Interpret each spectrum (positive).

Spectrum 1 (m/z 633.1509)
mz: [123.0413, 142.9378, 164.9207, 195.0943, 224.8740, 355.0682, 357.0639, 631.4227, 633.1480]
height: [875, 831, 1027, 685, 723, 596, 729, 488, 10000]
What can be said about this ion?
Likely siloxane background ion. This scan alone may not settle the call. Confidence 0.93. RT = 8.8 min

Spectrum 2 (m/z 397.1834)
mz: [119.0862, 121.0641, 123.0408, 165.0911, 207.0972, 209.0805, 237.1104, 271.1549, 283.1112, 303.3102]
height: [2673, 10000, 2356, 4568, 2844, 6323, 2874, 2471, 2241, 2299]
ann: ["C9H11+", "C8H9O+", "C5H8NaO2+", "C10H13O2+", null, "C11H13O4+ loss of C7H17NaO4", null, null, null, null]
Annotation?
Likely formula C18H30O8 ([M+Na]+, ion C18H30NaO8+). This scan alone may not settle the call. Confidence 0.91. RT = 10.6 min

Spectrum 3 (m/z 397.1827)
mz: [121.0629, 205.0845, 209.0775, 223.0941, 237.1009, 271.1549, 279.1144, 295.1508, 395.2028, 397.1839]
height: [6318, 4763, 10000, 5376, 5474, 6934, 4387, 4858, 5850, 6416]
ann: ["C6H10NaO+", "C12H13O3+ loss of C6H17NaO5", "C9H14NaO4+ loss of C9H16O4", "C10H16NaO4+ loss of C8H14O4", null, null, null, "C14H24NaO5+ loss of C4H6O3", null, "C18H30NaO8+ (precursor)"]
Best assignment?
Tentative composition C18H30NaO8+. This scan alone may not settle the call. Confidence 0.69. RT = 10.9 min

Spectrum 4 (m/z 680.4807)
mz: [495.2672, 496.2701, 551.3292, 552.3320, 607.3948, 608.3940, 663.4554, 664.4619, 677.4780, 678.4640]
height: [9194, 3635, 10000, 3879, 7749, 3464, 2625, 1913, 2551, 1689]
ann: ["C30H40O4P+ loss of C12H27N", null, "C34H48O4P+ loss of C8H19N", null, null, null, "C42H64O4P+ loss of NH3", "C42H65O4P+•", null, null]
Annotation?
[M+NH4]+ of C42H63O4P, probably Tris(2,4-di-tert-butylphenyl)phosphate, CC(C)(C)c1ccc(OP(=O)(Oc2ccc(C(C)(C)C)cc2C(C)(C)C)Oc2ccc(C(C)(C)C)cc2C(C)(C)C)c(C(C)(C)C)c1. Confidence 0.78. RT = 11.0 min.
Chance of each structure for C42H63O4P [M+NH4]+: Tris(2,4-di-tert-butylphenyl)phosphate, CC(C)(C)c1ccc(OP(=O)(Oc2ccc(C(C)(C)C)cc2C(C)(C)C)Oc2ccc(C(C)(C)C)cc2C(C)(C)C)c(C(C)(C)C)c1: 78% | not listed: 22%

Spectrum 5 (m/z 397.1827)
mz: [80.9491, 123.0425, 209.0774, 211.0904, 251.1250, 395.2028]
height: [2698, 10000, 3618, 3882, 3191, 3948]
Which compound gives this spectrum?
Tentative composition C18H30NaO8+. This scan alone may not settle the call. RT = 11.2 min

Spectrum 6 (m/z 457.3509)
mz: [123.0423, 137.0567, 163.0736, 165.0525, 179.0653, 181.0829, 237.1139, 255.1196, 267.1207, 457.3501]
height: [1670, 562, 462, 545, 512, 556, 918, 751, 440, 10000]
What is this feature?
Tentative composition C26H49O6+. This scan alone may not settle the call. RT = 11.7 min

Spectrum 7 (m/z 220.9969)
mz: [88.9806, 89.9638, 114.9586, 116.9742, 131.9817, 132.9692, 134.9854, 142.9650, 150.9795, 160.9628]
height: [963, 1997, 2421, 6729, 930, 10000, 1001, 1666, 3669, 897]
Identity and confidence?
Likely inorganic or metal-containing ion. Confidence 0.80. RT = 12.3 min

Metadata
Organism: Homo sapiens
Acquired on: maXis
Study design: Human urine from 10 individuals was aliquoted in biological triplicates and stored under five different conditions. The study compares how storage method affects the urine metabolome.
Material: urine
Treatment: shipping simulation
Project: Urine Storage Study 5.16.22
